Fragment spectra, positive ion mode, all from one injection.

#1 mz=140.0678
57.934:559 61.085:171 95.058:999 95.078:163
Ion formula probably C5H11NNaO2+. A better scan would help confirm this. Much of the strong signal is not assigned to this ion. It comes off at 7.3 min.

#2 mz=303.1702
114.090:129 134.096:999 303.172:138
Likely formula C17H24N2O4 ([M+H-H2O]+, ion C17H23N2O3+). A better scan would help confirm this. Confidence 0.88. It comes off at 7.3 min.
Candidates for C17H24N2O4 [M+H-H2O]+, with the chance of each: CC(=O)NC(C(=O)N(C)C(Cc1ccccc1)C(=O)O)C(C)C (in silico) 0.17; none of these 0.83

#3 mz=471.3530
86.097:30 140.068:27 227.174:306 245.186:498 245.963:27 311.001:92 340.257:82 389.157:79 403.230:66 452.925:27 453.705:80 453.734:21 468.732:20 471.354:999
Ion formula probably C24H47N4O5+. Confidence 0.74. It comes off at 7.4 min.
Candidates for C24H46N4O5 [M+H]+, with the chance of each: CC(C)CC(N)C(=O)NC(CC(C)C)C(=O)OC(=O)C(CC(C)C)NC(=O)C(N)CC(C)C 0.10; none of these 0.90

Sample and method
Sample origin: Aspergillus section Flavi
MS platform: Agilent Quadrupole Time-of-Flight LC/MS
Study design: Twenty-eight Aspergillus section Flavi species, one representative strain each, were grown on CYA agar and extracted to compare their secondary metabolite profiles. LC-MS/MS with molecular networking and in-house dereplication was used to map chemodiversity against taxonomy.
Sample: material: agar culture plugs; medium: Czapek yeast agar (CYA); time: 7 days; extract: isopropanol:ethyl acetate (1:3) with 1% formic acid
Title: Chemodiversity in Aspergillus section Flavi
